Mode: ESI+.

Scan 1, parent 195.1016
67.054 <62> C5H7+
79.054 <66> C6H7+
89.060 <1000>
91.054 <100> C7H7+
91.066 <356>
93.070 <83>
95.049 <175> C6H7O+
105.070 <95> C8H9+
107.070 <108> C4H11O3+
107.085 <127> C8H11+
117.069 <108> C9H9+
131.086 <241> C10H11+
133.086 <271>
135.044 <73> C8H7O2+
149.096 <164> C10H13O+
159.080 <200> C11H11O+
177.091 <382> C11H13O2+
195.101 <70> C11H15O3+ precursor
Result: C11H15O3+; most likely C11H14O3 as [M+H]+. No structure assigned. RT 217 s.

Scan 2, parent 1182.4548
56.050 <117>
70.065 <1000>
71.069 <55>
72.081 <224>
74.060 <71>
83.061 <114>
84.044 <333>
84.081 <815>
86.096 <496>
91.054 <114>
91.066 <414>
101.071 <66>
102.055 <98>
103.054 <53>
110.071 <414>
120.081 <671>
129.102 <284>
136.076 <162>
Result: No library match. No formula scored well. By mass alone: 129.102 C6H13N2O+, 120.081 C8H10N+, 110.071 C5H8N3+, 103.054 C8H7+, 102.055 C4H8NO2+, 101.071 C4H9N2O+, 91.054 C7H7+, 86.096 C5H12N+, 84.081 C5H10N+, 84.044 C4H6NO+, 83.061 C4H7N2+, 74.060 C3H8NO+, 72.081 C4H10N+, 70.065 C4H8N+, 56.050 C3H6N+. RT 294 s.

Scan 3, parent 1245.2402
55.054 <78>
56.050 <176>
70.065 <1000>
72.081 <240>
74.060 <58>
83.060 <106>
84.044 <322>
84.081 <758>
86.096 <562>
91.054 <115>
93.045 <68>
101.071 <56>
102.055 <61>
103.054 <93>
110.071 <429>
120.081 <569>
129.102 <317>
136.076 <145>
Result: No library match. No formula scored well. By mass alone: 136.076 C8H10NO+, 129.102 C6H13N2O+, 120.081 C8H10N+, 110.071 C5H8N3+, 103.054 C8H7+, 102.055 C4H8NO2+, 101.071 C4H9N2O+, 93.045 C5H5N2+, 91.054 C7H7+, 86.096 C5H12N+, 84.081 C5H10N+, 84.044 C4H6NO+, 83.060 C4H7N2+, 74.060 C3H8NO+, 72.081 C4H10N+, 70.065 C4H8N+, 56.050 C3H6N+, 55.054 C4H7+. RT 286 s.

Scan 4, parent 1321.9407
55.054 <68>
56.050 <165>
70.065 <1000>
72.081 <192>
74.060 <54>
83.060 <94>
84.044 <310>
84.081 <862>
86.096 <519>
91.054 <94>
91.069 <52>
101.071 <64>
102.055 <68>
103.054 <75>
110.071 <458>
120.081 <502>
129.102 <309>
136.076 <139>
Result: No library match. No formula scored well. By mass alone: 136.076 C8H10NO+, 129.102 C6H13N2O+, 120.081 C8H10N+, 110.071 C5H8N3+, 103.054 C8H7+, 102.055 C4H8NO2+, 101.071 C4H9N2O+, 91.054 C7H7+, 86.096 C5H12N+, 84.081 C5H10N+, 84.044 C4H6NO+, 83.060 C4H7N2+, 74.060 C3H8NO+, 72.081 C4H10N+, 70.065 C4H8N+, 56.050 C3H6N+, 55.054 C4H7+. RT 305 s.

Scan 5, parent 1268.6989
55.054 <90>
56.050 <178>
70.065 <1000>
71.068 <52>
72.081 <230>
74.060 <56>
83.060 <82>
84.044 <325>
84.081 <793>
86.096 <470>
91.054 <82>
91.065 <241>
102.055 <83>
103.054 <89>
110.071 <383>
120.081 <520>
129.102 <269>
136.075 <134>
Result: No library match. No formula scored well. By mass alone: 136.075 C8H10NO+, 129.102 C6H13N2O+, 120.081 C8H10N+, 110.071 C5H8N3+, 103.054 C8H7+, 102.055 C4H8NO2+, 91.054 C7H7+, 86.096 C5H12N+, 84.081 C5H10N+, 84.044 C4H6NO+, 83.060 C4H7N2+, 74.060 C3H8NO+, 72.081 C4H10N+, 70.065 C4H8N+, 56.050 C3H6N+, 55.054 C4H7+. RT 300 s.

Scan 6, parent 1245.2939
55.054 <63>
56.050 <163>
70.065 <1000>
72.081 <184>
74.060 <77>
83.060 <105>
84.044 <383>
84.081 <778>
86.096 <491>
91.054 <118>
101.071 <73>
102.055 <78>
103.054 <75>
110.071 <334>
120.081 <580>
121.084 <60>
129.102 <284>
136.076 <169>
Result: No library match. No formula scored well. By mass alone: 136.076 C8H10NO+, 129.102 C6H13N2O+, 120.081 C8H10N+, 110.071 C5H8N3+, 103.054 C8H7+, 102.055 C4H8NO2+, 101.071 C4H9N2O+, 91.054 C7H7+, 86.096 C5H12N+, 84.081 C5H10N+, 84.044 C4H6NO+, 83.060 C4H7N2+, 74.060 C3H8NO+, 72.081 C4H10N+, 70.065 C4H8N+, 56.050 C3H6N+, 55.054 C4H7+. RT 322 s.

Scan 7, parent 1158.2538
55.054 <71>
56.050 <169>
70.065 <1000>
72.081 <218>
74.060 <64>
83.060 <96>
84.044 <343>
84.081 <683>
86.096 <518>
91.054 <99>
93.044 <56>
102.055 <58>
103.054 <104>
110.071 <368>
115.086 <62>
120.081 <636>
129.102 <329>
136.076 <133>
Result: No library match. No formula scored well. By mass alone: 136.076 C8H10NO+, 129.102 C6H13N2O+, 120.081 C8H10N+, 115.086 C5H11N2O+, 110.071 C5H8N3+, 103.054 C8H7+, 102.055 C4H8NO2+, 93.044 C5H5N2+, 91.054 C7H7+, 86.096 C5H12N+, 84.081 C5H10N+, 84.044 C4H6NO+, 83.060 C4H7N2+, 74.060 C3H8NO+, 72.081 C4H10N+, 70.065 C4H8N+, 56.050 C3H6N+, 55.054 C4H7+. RT 305 s.

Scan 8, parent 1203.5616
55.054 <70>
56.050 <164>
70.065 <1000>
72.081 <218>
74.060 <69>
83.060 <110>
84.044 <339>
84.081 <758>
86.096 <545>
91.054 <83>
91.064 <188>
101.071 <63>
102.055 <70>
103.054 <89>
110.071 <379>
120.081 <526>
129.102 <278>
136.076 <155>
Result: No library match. No formula scored well. By mass alone: 136.076 C8H10NO+, 129.102 C6H13N2O+, 120.081 C8H10N+, 110.071 C5H8N3+, 103.054 C8H7+, 102.055 C4H8NO2+, 101.071 C4H9N2O+, 91.054 C7H7+, 86.096 C5H12N+, 84.081 C5H10N+, 84.044 C4H6NO+, 83.060 C4H7N2+, 74.060 C3H8NO+, 72.081 C4H10N+, 70.065 C4H8N+, 56.050 C3H6N+, 55.054 C4H7+. RT 283 s.

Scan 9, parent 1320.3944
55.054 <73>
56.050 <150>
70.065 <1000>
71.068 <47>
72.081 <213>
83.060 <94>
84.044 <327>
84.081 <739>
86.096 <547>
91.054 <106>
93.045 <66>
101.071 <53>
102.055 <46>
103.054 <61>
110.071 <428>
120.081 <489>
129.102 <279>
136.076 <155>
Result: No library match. No formula scored well. By mass alone: 136.076 C8H10NO+, 129.102 C6H13N2O+, 120.081 C8H10N+, 110.071 C5H8N3+, 103.054 C8H7+, 101.071 C4H9N2O+, 93.045 C5H5N2+, 91.054 C7H7+, 86.096 C5H12N+, 84.081 C5H10N+, 84.044 C4H6NO+, 83.060 C4H7N2+, 72.081 C4H10N+, 70.065 C4H8N+, 56.050 C3H6N+, 55.054 C4H7+. RT 316 s.

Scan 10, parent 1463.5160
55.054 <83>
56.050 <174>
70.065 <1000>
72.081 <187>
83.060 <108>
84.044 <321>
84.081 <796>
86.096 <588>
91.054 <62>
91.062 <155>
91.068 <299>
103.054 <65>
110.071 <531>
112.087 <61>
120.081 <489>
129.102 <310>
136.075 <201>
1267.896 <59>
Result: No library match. No formula scored well. By mass alone: 136.075 C8H10NO+, 129.102 C6H13N2O+, 120.081 C8H10N+, 112.087 C5H10N3+, 110.071 C5H8N3+, 103.054 C8H7+, 91.054 C7H7+, 86.096 C5H12N+, 84.081 C5H10N+, 84.044 C4H6NO+, 83.060 C4H7N2+, 72.081 C4H10N+, 70.065 C4H8N+, 56.050 C3H6N+, 55.054 C4H7+. RT 309 s.

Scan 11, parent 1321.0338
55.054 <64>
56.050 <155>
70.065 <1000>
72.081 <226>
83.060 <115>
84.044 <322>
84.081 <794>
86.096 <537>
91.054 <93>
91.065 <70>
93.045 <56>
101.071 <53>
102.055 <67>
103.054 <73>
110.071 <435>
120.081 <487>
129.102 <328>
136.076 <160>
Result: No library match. No formula scored well. By mass alone: 136.076 C8H10NO+, 129.102 C6H13N2O+, 120.081 C8H10N+, 110.071 C5H8N3+, 103.054 C8H7+, 102.055 C4H8NO2+, 101.071 C4H9N2O+, 93.045 C5H5N2+, 91.054 C7H7+, 86.096 C5H12N+, 84.081 C5H10N+, 84.044 C4H6NO+, 83.060 C4H7N2+, 72.081 C4H10N+, 70.065 C4H8N+, 56.050 C3H6N+, 55.054 C4H7+. RT 300 s.

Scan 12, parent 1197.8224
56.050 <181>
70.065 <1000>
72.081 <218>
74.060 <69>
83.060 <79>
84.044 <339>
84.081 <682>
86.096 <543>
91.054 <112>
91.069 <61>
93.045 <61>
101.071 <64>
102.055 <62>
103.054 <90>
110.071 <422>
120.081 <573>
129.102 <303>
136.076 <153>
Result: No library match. No formula scored well. By mass alone: 136.076 C8H10NO+, 129.102 C6H13N2O+, 120.081 C8H10N+, 110.071 C5H8N3+, 103.054 C8H7+, 102.055 C4H8NO2+, 101.071 C4H9N2O+, 93.045 C5H5N2+, 91.054 C7H7+, 86.096 C5H12N+, 84.081 C5H10N+, 84.044 C4H6NO+, 83.060 C4H7N2+, 74.060 C3H8NO+, 72.081 C4H10N+, 70.065 C4H8N+, 56.050 C3H6N+. RT 292 s.

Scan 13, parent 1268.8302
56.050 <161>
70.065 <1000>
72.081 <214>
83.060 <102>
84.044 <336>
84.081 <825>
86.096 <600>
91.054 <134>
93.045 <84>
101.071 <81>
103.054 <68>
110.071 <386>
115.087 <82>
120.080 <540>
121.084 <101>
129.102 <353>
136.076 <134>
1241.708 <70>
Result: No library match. No formula scored well. By mass alone: 136.076 C8H10NO+, 129.102 C6H13N2O+, 120.080 C8H10N+, 115.087 C5H11N2O+, 110.071 C5H8N3+, 103.054 C8H7+, 101.071 C4H9N2O+, 93.045 C5H5N2+, 91.054 C7H7+, 86.096 C5H12N+, 84.081 C5H10N+, 84.044 C4H6NO+, 83.060 C4H7N2+, 72.081 C4H10N+, 70.065 C4H8N+, 56.050 C3H6N+. RT 327 s.

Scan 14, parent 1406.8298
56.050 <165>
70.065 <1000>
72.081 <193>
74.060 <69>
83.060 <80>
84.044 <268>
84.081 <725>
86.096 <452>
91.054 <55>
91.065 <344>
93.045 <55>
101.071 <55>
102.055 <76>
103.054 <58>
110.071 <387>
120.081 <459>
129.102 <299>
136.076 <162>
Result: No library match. No formula scored well. By mass alone: 136.076 C8H10NO+, 129.102 C6H13N2O+, 120.081 C8H10N+, 110.071 C5H8N3+, 103.054 C8H7+, 102.055 C4H8NO2+, 101.071 C4H9N2O+, 93.045 C5H5N2+, 91.054 C7H7+, 86.096 C5H12N+, 84.081 C5H10N+, 84.044 C4H6NO+, 83.060 C4H7N2+, 74.060 C3H8NO+, 72.081 C4H10N+, 70.065 C4H8N+, 56.050 C3H6N+. RT 331 s.

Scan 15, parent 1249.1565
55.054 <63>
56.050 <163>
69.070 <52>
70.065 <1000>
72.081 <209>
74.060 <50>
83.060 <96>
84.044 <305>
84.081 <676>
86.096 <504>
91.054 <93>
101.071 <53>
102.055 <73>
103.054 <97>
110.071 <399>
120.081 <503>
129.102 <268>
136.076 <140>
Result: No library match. No formula scored well. By mass alone: 136.076 C8H10NO+, 129.102 C6H13N2O+, 120.081 C8H10N+, 110.071 C5H8N3+, 103.054 C8H7+, 102.055 C4H8NO2+, 101.071 C4H9N2O+, 91.054 C7H7+, 86.096 C5H12N+, 84.081 C5H10N+, 84.044 C4H6NO+, 83.060 C4H7N2+, 72.081 C4H10N+, 70.065 C4H8N+, 69.070 C5H9+, 56.050 C3H6N+, 55.054 C4H7+. RT 284 s.

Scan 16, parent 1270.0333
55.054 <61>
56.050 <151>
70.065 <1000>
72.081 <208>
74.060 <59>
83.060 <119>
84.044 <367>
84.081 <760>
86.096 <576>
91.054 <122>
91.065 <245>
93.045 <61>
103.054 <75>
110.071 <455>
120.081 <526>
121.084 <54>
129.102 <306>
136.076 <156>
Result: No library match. No formula scored well. By mass alone: 136.076 C8H10NO+, 129.102 C6H13N2O+, 120.081 C8H10N+, 110.071 C5H8N3+, 103.054 C8H7+, 93.045 C5H5N2+, 91.054 C7H7+, 86.096 C5H12N+, 84.081 C5H10N+, 84.044 C4H6NO+, 83.060 C4H7N2+, 74.060 C3H8NO+, 72.081 C4H10N+, 70.065 C4H8N+, 56.050 C3H6N+, 55.054 C4H7+. RT 330 s.

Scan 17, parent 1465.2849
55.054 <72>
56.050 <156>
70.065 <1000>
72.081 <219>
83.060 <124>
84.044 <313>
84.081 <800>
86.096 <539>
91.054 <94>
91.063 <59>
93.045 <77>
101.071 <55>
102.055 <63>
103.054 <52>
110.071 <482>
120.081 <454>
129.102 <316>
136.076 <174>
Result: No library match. No formula scored well. By mass alone: 136.076 C8H10NO+, 129.102 C6H13N2O+, 120.081 C8H10N+, 110.071 C5H8N3+, 103.054 C8H7+, 102.055 C4H8NO2+, 101.071 C4H9N2O+, 93.045 C5H5N2+, 91.054 C7H7+, 86.096 C5H12N+, 84.081 C5H10N+, 84.044 C4H6NO+, 83.060 C4H7N2+, 72.081 C4H10N+, 70.065 C4H8N+, 56.050 C3H6N+, 55.054 C4H7+. RT 296 s.

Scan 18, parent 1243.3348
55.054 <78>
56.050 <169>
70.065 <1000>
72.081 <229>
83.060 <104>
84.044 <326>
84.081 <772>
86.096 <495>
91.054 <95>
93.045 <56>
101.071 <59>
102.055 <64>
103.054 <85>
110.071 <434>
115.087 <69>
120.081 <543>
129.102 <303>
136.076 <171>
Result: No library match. No formula scored well. By mass alone: 136.076 C8H10NO+, 129.102 C6H13N2O+, 120.081 C8H10N+, 115.087 C5H11N2O+, 110.071 C5H8N3+, 103.054 C8H7+, 102.055 C4H8NO2+, 101.071 C4H9N2O+, 93.045 C5H5N2+, 91.054 C7H7+, 86.096 C5H12N+, 84.081 C5H10N+, 84.044 C4H6NO+, 83.060 C4H7N2+, 72.081 C4H10N+, 70.065 C4H8N+, 56.050 C3H6N+, 55.054 C4H7+. RT 292 s.

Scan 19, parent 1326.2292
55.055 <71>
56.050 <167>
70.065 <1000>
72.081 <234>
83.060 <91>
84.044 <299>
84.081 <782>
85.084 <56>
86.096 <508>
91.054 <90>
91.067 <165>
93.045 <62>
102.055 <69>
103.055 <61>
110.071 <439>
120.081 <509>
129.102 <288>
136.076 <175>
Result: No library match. No formula scored well. By mass alone: 136.076 C8H10NO+, 129.102 C6H13N2O+, 120.081 C8H10N+, 110.071 C5H8N3+, 103.055 C8H7+, 102.055 C4H8NO2+, 93.045 C5H5N2+, 91.054 C7H7+, 86.096 C5H12N+, 84.081 C5H10N+, 84.044 C4H6NO+, 83.060 C4H7N2+, 72.081 C4H10N+, 70.065 C4H8N+, 56.050 C3H6N+, 55.055 C4H7+. RT 300 s.

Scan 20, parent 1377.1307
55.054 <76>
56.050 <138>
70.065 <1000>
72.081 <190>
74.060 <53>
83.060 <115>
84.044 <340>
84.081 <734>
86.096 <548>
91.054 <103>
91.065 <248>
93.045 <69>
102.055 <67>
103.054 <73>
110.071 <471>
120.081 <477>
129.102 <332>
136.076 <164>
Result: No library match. No formula scored well. By mass alone: 136.076 C8H10NO+, 129.102 C6H13N2O+, 120.081 C8H10N+, 110.071 C5H8N3+, 103.054 C8H7+, 102.055 C4H8NO2+, 93.045 C5H5N2+, 91.054 C7H7+, 86.096 C5H12N+, 84.081 C5H10N+, 84.044 C4H6NO+, 83.060 C4H7N2+, 74.060 C3H8NO+, 72.081 C4H10N+, 70.065 C4H8N+, 56.050 C3H6N+, 55.054 C4H7+. RT 322 s.

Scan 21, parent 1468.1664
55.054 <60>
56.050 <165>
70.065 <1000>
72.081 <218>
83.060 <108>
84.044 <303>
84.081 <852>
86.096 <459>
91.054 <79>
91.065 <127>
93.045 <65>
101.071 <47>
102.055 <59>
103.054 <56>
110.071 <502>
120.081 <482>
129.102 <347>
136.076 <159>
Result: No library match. No formula scored well. By mass alone: 136.076 C8H10NO+, 129.102 C6H13N2O+, 120.081 C8H10N+, 110.071 C5H8N3+, 103.054 C8H7+, 102.055 C4H8NO2+, 93.045 C5H5N2+, 91.054 C7H7+, 86.096 C5H12N+, 84.081 C5H10N+, 84.044 C4H6NO+, 83.060 C4H7N2+, 72.081 C4H10N+, 70.065 C4H8N+, 56.050 C3H6N+, 55.054 C4H7+. RT 308 s.

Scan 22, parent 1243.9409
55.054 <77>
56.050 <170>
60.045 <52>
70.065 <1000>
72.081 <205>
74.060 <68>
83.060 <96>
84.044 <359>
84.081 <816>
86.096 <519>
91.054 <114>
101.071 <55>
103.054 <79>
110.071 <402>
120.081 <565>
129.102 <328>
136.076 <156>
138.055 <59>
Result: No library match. No formula scored well. By mass alone: 138.055 C7H8NO2+, 136.076 C8H10NO+, 129.102 C6H13N2O+, 120.081 C8H10N+, 110.071 C5H8N3+, 103.054 C8H7+, 101.071 C4H9N2O+, 91.054 C7H7+, 86.096 C5H12N+, 84.081 C5H10N+, 84.044 C4H6NO+, 83.060 C4H7N2+, 74.060 C3H8NO+, 72.081 C4H10N+, 70.065 C4H8N+, 60.045 C2H6NO+, 56.050 C3H6N+, 55.054 C4H7+. RT 319 s.

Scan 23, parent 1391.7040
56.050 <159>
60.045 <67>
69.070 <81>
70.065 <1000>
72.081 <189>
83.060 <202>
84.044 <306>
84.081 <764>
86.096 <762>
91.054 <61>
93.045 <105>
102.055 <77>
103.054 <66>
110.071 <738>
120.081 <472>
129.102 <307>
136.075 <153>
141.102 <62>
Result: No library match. No formula scored well. By mass alone: 141.102 C7H13N2O+, 136.075 C8H10NO+, 129.102 C6H13N2O+, 120.081 C8H10N+, 110.071 C5H8N3+, 103.054 C8H7+, 102.055 C4H8NO2+, 93.045 C5H5N2+, 91.054 C7H7+, 86.096 C5H12N+, 84.081 C5H10N+, 84.044 C4H6NO+, 83.060 C4H7N2+, 72.081 C4H10N+, 70.065 C4H8N+, 69.070 C5H9+, 60.045 C2H6NO+, 56.050 C3H6N+. RT 280 s.

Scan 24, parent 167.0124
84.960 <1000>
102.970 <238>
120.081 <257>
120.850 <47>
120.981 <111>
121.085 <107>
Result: Reads as calcium adduct ion (CaC5H7N2O2+). RT 63 s.

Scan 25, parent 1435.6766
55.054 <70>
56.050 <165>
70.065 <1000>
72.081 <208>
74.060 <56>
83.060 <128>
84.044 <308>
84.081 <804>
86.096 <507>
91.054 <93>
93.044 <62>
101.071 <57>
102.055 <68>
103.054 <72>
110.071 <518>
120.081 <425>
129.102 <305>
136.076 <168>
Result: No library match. No formula scored well. By mass alone: 136.076 C8H10NO+, 129.102 C6H13N2O+, 120.081 C8H10N+, 110.071 C5H8N3+, 103.054 C8H7+, 102.055 C4H8NO2+, 101.071 C4H9N2O+, 93.044 C5H5N2+, 91.054 C7H7+, 86.096 C5H12N+, 84.081 C5H10N+, 84.044 C4H6NO+, 83.060 C4H7N2+, 74.060 C3H8NO+, 72.081 C4H10N+, 70.065 C4H8N+, 56.050 C3H6N+, 55.054 C4H7+. RT 322 s.

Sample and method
Organism or sample type: Mus musculus
Mass spectrometer: Q Exactive
Preparation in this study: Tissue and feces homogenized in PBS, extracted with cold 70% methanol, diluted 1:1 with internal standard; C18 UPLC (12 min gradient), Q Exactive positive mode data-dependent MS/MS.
Material: blood serum
Extract: 70% methanol
Genotype: wild type
Study: BAAT knockout mouse metabolome
